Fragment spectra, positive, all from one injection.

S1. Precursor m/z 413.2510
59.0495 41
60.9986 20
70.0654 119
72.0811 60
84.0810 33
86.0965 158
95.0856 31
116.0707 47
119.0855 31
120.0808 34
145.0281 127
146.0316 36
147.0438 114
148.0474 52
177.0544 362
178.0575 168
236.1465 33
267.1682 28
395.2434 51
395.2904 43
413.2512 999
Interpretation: Small ions: 120.0808 C8H10N+, 119.0855 C9H11+, 116.0707 C5H10NO2+, 95.0856 C7H11+, 86.0965 C5H12N+, 84.0810 C5H10N+, 72.0811 C4H10N+, 70.0654 C4H8N+, 59.0495 C3H7O+. Formula: undetermined. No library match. Retention 3.0 min.

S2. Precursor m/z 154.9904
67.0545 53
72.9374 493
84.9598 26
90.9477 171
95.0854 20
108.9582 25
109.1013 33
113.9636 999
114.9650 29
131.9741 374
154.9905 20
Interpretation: Likely inorganic or metal-containing ion. Retention 3.0 min.

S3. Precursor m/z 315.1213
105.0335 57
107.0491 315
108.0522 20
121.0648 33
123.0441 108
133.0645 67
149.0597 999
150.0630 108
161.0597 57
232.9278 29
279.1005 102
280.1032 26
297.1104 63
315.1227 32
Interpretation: Ion C18H19O5+, likely [M+H]+ of C18H18O5; structure open. Likely class: Furanoid lignans. Retention 3.0 min.
Fragment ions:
- m/z 315.1227 precursor
- m/z 279.1005 C18H15O3+ (loss of 2 H2O)
- m/z 161.0597 C10H9O2+
- m/z 149.0597 C9H9O2+
- m/z 133.0645 C9H9O+
- m/z 123.0441 C7H7O2+
- m/z 107.0491 C7H7O+
- m/z 105.0335 C7H5O+
Chance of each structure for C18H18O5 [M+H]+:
- 4-Hydroxyenterolactone, O=C1OCC(Cc2cccc(O)c2)C1Cc1ccc(O)c(O)c1 0.23
- 4'-Hydroxyenterolactone, O=C1OCC(Cc2ccc(O)c(O)c2)C1Cc1cccc(O)c1 0.20
- 5-Hydroxyenterolactone, O=C1OCC(Cc2cccc(O)c2)C1Cc1cc(O)cc(O)c1 0.06
- 2'-Hydroxyenterolactone, O=C1OCC(Cc2cccc(O)c2O)C1Cc1cccc(O)c1 0.05
- something else 0.46

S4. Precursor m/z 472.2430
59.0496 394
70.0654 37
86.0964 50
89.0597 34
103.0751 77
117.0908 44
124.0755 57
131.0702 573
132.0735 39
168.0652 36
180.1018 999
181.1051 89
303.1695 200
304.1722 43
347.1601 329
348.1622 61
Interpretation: Best ion formula, uncertain: C25H34N3O6+. This ion alone may not settle the call. Retention 3.2 min.
Fragment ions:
- m/z 347.1601 C18H23N2O5+
- m/z 303.1695 C17H23N2O3+
- m/z 180.1018 C10H14NO2+
- m/z 131.0702 C6H11O3+
- m/z 124.0755 C7H10NO+
- m/z 117.0908 C6H13O2+
- m/z 103.0751 C5H11O2+
- m/z 86.0964 C5H12N+
- m/z 59.0496 C3H7O+

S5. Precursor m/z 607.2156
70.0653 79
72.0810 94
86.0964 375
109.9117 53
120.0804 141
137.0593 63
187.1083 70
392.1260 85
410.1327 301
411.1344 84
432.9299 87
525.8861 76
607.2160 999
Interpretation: Small ions: 120.0804 C8H10N+, 86.0964 C5H12N+, 72.0810 C4H10N+, 70.0653 C4H8N+. Formula: undetermined. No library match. Retention 3.2 min.

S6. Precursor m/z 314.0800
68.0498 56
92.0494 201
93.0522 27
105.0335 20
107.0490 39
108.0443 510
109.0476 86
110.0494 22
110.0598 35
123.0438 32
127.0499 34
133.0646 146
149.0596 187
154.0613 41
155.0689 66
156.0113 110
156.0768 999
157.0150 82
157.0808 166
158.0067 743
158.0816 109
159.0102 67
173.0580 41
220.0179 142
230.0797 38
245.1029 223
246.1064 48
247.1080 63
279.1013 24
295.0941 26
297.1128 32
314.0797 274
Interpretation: Formula candidates: C12H16N3O5S+ 0.68. If right, neutral C12H15N3O5S, [M+H]+. Assuming C12H16N3O5S+: fragment formulas: 220.0179 C9H6N3O2S+, 158.0816 C7H12NO3+, 156.0768 C6H10N3O2+, 156.0113 C6H6NO2S+, 154.0613 C6H8N3O2+, 149.0596 C9H9O2+, 133.0646 C9H9O+, 108.0443 C6H6NO+, 92.0494 C6H6N+, 68.0498 C4H6N+. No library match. Retention 3.1 min.

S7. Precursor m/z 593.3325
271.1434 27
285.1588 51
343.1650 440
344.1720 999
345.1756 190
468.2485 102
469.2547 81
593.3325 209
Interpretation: Ion C33H45N4O6+, likely [M+H]+ of C33H44N4O6; structure open. Likely class: Tetrapyrroles and derivatives. Retention 3.2 min.
Fragment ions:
- m/z 593.3325 precursor
- m/z 468.2485 C26H34N3O5+
- m/z 344.1720 C19H24N2O4+•
- m/z 343.1650 C19H23N2O4+
- m/z 285.1588 C17H21N2O2+
Chance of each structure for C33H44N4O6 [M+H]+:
- CCC1=C(C)C(Cc2[nH]c(C=C3N=C(CC4NC(=O)C(C)C4CC)C(C)=C3CCC(=O)O)c(CCC(=O)O)c2C)NC1=O (in silico) 0.16
- something else 0.84

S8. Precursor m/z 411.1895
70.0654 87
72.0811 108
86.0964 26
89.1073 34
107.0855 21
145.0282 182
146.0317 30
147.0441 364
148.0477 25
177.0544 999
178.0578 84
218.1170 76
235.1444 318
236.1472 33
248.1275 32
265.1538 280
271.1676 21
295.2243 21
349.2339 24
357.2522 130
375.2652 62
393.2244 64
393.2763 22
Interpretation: [M+H]+ of C23H26N2O5, probably COc1cc(C=CC(=O)NCCCCNC(=O)C=Cc2ccc(O)cc2)ccc1O. Likely class: Cinnamic acids and derivatives. Retention 3.0 min.
Fragment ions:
- m/z 265.1538 C14H21N2O3+
- m/z 235.1444 C13H19N2O2+
- m/z 218.1170 C13H16NO2+
- m/z 177.0544 C10H9O3+ feruloyl acylium
- m/z 147.0441 C9H7O2+ coumaroyl acylium
- m/z 145.0282 C9H5O2+
- m/z 72.0811 C4H10N+
- m/z 70.0654 C4H8N+
Chance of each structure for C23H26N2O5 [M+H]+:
- COc1cc(C=CC(=O)NCCCCNC(=O)C=Cc2ccc(O)cc2)ccc1O 0.70
- Coumaroyl feruloylputrescine, COc1cc(C=CC(=O)N(CCCCN)C(=O)C=Cc2ccc(O)cc2)ccc1O 0.04
- something else 0.26

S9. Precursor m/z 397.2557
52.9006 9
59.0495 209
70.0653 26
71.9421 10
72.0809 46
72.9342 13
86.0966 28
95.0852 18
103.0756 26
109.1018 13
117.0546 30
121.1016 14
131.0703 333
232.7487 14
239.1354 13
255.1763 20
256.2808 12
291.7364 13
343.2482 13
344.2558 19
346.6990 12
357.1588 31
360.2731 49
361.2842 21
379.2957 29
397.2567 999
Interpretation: Ion C20H38NaO6+, likely [M+Na]+ of C20H38O6; structure open. This ion alone may not settle the call. Retention 3.2 min.
Fragment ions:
- m/z 397.2567 precursor
- m/z 343.2482 C19H35O5+ (loss of CH3NaO)
- m/z 131.0703 C6H11O3+
- m/z 121.1016 C9H13+
- m/z 117.0546 C5H9O3+
- m/z 103.0756 C5H11O2+
- m/z 95.0852 C7H11+
- m/z 59.0495 C3H7O+

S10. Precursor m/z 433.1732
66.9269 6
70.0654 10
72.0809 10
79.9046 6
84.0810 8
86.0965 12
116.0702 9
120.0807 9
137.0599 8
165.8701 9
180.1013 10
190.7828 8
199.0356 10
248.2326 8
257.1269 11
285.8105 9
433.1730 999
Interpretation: Best ion formula, uncertain: C23H26N2NaO5+. Retention 3.0 min.
Fragment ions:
- m/z 433.1730 precursor
- m/z 257.1269 C13H18N2NaO2+
- m/z 180.1013 C10H14NO2+
- m/z 137.0599 C8H9O2+
- m/z 120.0807 C8H10N+
- m/z 116.0702 C5H10NO2+
- m/z 86.0965 C5H12N+
- m/z 84.0810 C5H10N+
- m/z 72.0809 C4H10N+
- m/z 70.0654 C4H8N+

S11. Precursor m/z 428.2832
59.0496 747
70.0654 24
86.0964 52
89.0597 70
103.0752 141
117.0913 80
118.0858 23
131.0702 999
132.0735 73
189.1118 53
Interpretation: Ion C19H42NO9+, likely [M+NH4]+ of C19H38O9; structure open. Retention 3.1 min.
Fragment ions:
- m/z 189.1118 C9H17O4+
- m/z 131.0702 C6H11O3+
- m/z 117.0913 C6H13O2+
- m/z 103.0752 C5H11O2+
- m/z 89.0597 C4H9O2+
- m/z 59.0496 C3H7O+

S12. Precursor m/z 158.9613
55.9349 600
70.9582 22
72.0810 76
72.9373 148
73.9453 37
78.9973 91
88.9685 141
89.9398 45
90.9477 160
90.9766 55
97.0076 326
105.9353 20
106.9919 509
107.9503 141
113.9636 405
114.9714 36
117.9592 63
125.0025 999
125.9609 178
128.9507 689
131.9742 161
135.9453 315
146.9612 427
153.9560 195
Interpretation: Likely inorganic or metal-containing ion. Retention 3.0 min.

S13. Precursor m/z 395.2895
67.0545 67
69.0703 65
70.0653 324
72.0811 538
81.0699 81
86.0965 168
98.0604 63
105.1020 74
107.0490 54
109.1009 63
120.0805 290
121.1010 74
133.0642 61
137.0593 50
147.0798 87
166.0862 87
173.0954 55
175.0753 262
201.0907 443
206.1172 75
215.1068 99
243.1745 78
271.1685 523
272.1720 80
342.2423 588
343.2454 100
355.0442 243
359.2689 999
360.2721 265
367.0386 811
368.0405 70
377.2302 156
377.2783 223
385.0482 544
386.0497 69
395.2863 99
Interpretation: Ion C22H39N2O4+, likely [M+H]+ of C22H38N2O4; structure open. Retention 3.1 min.
Fragment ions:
- m/z 395.2863 precursor
- m/z 377.2783 C22H37N2O3+ (loss of H2O)
- m/z 359.2689 C22H35N2O2+ (loss of 2 H2O)
- m/z 342.2423 C22H32NO2+ (loss of 2 H2O + NH3)
- m/z 215.1068 C14H15O2+
- m/z 206.1172 C12H16NO2+
- m/z 201.0907 C13H13O2+
- m/z 175.0753 C11H11O2+
- m/z 173.0954 C12H13O+
- m/z 166.0862 C9H12NO2+
- m/z 147.0798 C10H11O+
- m/z 137.0593 C8H9O2+
- m/z 133.0642 C9H9O+
- m/z 121.1010 C9H13+
- m/z 120.0805 C8H10N+
- m/z 109.1009 C8H13+
- m/z 107.0490 C7H7O+
- m/z 105.1020 C4H13N2O+
- m/z 98.0604 C5H8NO+
- m/z 86.0965 C5H12N+
- m/z 81.0699 C6H9+
- m/z 72.0811 C4H10N+
- m/z 70.0653 C4H8N+
- m/z 69.0703 C5H9+
- m/z 67.0545 C5H7+

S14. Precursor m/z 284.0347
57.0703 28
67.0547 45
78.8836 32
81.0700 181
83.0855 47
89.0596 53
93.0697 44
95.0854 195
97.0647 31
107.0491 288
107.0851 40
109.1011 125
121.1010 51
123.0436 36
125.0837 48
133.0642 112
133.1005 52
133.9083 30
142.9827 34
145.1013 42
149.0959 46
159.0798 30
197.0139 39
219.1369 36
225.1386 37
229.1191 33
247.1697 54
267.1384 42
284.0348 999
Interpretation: Small ions: 107.0491 C7H7O+, 93.0697 C7H9+, 83.0855 C6H11+, 81.0700 C6H9+, 67.0547 C5H7+, 57.0703 C4H9+. Formula: undetermined. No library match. Retention 3.2 min.

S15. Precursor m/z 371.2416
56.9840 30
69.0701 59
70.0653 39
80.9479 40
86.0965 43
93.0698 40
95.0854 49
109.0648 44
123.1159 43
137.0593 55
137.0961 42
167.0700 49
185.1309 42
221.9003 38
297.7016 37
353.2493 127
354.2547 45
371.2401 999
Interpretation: Small ions: 137.0961 C9H13O+, 109.0648 C7H9O+, 95.0854 C7H11+, 93.0698 C7H9+, 86.0965 C5H12N+, 70.0653 C4H8N+, 69.0701 C5H9+. Formula: undetermined. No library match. Retention 3.0 min.

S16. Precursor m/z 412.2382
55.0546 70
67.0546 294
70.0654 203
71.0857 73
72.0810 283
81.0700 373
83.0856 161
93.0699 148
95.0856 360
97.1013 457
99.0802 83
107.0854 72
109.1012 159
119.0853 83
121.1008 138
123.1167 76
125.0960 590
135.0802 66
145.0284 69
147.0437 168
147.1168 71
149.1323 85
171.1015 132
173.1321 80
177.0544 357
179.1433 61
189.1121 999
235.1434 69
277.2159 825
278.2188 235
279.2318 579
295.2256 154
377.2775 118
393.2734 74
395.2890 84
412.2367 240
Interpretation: Small ions: 173.1321 C13H17+, 149.1323 C11H17+, 147.1168 C11H15+, 123.1167 C9H15+, 121.1008 C9H13+, 119.0853 C9H11+, 109.1012 C8H13+, 107.0854 C8H11+, 97.1013 C7H13+, 95.0856 C7H11+, 93.0699 C7H9+, 83.0856 C6H11+, 81.0700 C6H9+, 72.0810 C4H10N+, 71.0857 C5H11+, 70.0654 C4H8N+, 67.0546 C5H7+, 55.0546 C4H7+. Formula: undetermined. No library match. Retention 3.2 min.

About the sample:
Species: Mus musculus
Instrument: Q Exactive
Method: C18 UHPLC, Q Exactive, positive mode
Material: feces
Strain: C57BL/6N
Title: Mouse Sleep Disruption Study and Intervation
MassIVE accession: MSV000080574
